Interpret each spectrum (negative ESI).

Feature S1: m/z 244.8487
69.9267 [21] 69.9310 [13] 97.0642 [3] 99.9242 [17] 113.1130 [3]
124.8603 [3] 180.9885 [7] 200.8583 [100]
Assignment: Reads as inorganic or metal-containing ion. This scan alone may not settle the call. Retention 4.5 min. Energy setting: 21.5.

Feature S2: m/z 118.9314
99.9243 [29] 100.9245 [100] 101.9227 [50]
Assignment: Reads as inorganic or metal-containing ion. The spectrum may be mixed. Retention 4.5 min. Energy setting: 21.5.

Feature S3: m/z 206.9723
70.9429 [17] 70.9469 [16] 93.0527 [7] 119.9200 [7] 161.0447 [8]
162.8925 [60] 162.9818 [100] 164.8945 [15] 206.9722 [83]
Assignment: Reads as inorganic or metal-containing ion. Retention 4.5 min. Energy setting: 21.5.

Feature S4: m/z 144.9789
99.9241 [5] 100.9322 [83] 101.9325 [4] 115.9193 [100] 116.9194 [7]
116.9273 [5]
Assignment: Reads as inorganic or metal-containing ion. The spectrum may be mixed. Retention 4.5 min. Energy setting: 21.5.

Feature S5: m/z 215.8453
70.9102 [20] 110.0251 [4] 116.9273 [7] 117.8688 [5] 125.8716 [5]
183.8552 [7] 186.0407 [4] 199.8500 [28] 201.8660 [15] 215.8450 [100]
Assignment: Reads as inorganic or metal-containing ion. Retention 4.5 min. Energy setting: 21.5.

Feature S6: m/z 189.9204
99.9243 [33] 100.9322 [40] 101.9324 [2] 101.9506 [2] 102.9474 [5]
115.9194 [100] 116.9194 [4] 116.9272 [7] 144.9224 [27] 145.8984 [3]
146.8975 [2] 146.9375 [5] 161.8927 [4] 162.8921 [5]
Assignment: Reads as inorganic or metal-containing ion. Retention 4.5 min. Energy setting: 21.5.

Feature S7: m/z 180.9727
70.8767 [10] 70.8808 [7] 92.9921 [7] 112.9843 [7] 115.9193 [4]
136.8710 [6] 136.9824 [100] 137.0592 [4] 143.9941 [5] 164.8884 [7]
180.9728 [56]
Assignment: Reads as inorganic or metal-containing ion. Retention 4.5 min. Energy setting: 21.5.

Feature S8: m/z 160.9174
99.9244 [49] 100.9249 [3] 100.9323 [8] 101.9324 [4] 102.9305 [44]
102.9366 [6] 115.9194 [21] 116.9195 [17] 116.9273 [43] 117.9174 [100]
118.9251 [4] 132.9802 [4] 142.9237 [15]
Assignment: Reads as inorganic or metal-containing ion. The spectrum may be mixed. Retention 4.5 min. Energy setting: 21.5.

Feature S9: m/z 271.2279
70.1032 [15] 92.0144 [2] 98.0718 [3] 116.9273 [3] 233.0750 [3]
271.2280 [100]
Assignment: Best ion formula, uncertain: C16H31O3-. This scan alone may not settle the call. Retention 4.5 min. Energy setting: 21.5.

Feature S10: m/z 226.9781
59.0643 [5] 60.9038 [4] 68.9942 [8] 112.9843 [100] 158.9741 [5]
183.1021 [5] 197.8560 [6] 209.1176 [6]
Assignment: Reads as inorganic or metal-containing ion. This scan alone may not settle the call. Retention 4.5 min. Energy setting: 21.5.

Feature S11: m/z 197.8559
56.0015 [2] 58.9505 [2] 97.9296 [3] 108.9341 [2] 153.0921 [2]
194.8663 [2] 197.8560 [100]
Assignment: Reads as inorganic or metal-containing ion. Retention 4.5 min. Energy setting: 21.5.

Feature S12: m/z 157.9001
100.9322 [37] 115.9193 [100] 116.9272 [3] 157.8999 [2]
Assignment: Reads as inorganic or metal-containing ion. Retention 4.5 min. Energy setting: 21.5.

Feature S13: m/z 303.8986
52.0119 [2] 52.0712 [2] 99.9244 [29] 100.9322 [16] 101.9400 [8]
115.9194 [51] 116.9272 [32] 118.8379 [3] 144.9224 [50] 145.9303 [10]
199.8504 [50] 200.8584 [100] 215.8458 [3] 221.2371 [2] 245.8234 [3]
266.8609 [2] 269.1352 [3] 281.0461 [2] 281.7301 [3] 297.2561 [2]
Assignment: Reads as inorganic or metal-containing ion. Retention 4.5 min. Energy setting: 21.5.

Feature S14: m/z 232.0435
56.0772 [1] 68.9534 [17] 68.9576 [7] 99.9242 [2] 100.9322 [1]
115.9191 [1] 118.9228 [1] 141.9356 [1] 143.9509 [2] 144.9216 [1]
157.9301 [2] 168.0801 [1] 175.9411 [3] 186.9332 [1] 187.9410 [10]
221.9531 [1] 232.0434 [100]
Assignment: Reads as inorganic or metal-containing ion. Retention 4.5 min. Energy setting: 21.5.

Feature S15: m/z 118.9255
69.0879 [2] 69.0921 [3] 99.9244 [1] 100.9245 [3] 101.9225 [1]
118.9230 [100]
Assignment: Reads as inorganic or metal-containing ion. This scan alone may not settle the call. Retention 4.5 min. Energy setting: 21.5.

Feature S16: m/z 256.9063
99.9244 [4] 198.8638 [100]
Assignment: Reads as inorganic or metal-containing ion. This scan alone may not settle the call. Retention 4.5 min. Energy setting: 21.5.

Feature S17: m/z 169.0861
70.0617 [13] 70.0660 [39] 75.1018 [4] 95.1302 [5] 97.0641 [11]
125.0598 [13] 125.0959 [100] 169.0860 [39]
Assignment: Precursor loses CO2 to 125.0959. Retention 4.5 min. Energy setting: 21.5.

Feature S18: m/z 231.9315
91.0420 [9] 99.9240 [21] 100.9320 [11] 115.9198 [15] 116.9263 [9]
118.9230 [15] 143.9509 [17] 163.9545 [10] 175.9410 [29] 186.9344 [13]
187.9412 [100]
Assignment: Reads as inorganic or metal-containing ion. The spectrum may be mixed. Retention 4.5 min. Energy setting: 21.5.

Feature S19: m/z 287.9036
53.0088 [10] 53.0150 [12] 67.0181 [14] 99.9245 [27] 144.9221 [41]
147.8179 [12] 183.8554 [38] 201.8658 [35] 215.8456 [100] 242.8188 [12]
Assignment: Reads as inorganic or metal-containing ion. Retention 4.5 min. Energy setting: 21.5.

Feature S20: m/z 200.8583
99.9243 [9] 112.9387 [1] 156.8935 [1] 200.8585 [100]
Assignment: Reads as inorganic or metal-containing ion. This scan alone may not settle the call. Retention 4.6 min. Energy setting: 21.5.

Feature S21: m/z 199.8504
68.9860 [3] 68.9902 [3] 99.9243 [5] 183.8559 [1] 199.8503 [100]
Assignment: Reads as inorganic or metal-containing ion. This scan alone may not settle the call. Retention 4.6 min. Energy setting: 21.5.

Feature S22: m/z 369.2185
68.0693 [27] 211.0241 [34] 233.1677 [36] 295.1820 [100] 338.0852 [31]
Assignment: Best ion formula, uncertain: C22H29N2O3-. This scan alone may not settle the call. Retention 4.6 min. Energy setting: 21.5.

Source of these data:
Sample origin: Solanum lycopersicum
Acquired on: Thermo Q Exactive Plus Orbitrap
Study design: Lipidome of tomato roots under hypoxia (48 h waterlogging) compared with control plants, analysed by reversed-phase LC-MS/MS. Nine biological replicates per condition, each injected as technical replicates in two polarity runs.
Sample: method: C30 reversed phase, negative mode; treatment: control (no waterlogging); strain: Moneymaker; material: roots; extract: isopropanol/chloroform/methanol lipid extraction
Project: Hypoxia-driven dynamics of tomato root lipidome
